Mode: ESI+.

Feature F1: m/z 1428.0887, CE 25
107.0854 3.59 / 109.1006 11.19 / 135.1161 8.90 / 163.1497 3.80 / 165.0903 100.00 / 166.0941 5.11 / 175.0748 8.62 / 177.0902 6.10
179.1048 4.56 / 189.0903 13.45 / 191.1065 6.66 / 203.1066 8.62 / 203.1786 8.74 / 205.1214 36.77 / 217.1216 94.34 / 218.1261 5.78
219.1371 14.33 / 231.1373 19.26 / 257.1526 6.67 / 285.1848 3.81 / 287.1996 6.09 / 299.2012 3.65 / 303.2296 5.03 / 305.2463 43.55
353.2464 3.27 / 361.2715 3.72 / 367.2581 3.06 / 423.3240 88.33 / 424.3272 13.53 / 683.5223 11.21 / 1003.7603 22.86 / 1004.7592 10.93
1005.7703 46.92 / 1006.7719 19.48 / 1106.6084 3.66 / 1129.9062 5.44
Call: Formula: undetermined. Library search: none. Elutes at 1711 s.

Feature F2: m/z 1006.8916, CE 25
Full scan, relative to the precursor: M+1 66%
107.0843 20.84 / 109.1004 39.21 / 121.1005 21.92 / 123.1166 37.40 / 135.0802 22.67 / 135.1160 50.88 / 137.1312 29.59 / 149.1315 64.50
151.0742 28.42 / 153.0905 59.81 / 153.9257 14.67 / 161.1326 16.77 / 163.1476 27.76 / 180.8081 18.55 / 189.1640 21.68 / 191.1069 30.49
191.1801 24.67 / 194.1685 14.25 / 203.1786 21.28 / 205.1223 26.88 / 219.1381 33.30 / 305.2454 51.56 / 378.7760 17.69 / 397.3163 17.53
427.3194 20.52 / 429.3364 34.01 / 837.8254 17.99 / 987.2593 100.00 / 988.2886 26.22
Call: Formula: undetermined. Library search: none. Elutes at 1748 s.

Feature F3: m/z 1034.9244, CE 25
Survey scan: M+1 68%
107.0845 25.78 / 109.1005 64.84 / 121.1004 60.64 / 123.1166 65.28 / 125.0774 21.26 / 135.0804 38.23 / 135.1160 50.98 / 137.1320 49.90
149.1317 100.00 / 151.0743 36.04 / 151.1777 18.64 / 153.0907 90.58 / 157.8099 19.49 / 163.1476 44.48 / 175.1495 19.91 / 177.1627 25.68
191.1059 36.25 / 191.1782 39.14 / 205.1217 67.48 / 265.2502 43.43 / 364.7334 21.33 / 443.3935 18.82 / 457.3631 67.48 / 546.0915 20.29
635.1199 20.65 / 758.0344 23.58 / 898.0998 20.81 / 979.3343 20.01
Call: Formula: undetermined. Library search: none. Elutes at 1767 s.

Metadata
Organism or sample type: Hevea guianensis
Instrument: Thermo LTQ XL
Method: positive mode, reversed phase C18
Material: latex
Run details: chromatography: Reversed phase; CERI L-column3 C18 Metal-Free column (100 x 2mm, 2µm)
Title: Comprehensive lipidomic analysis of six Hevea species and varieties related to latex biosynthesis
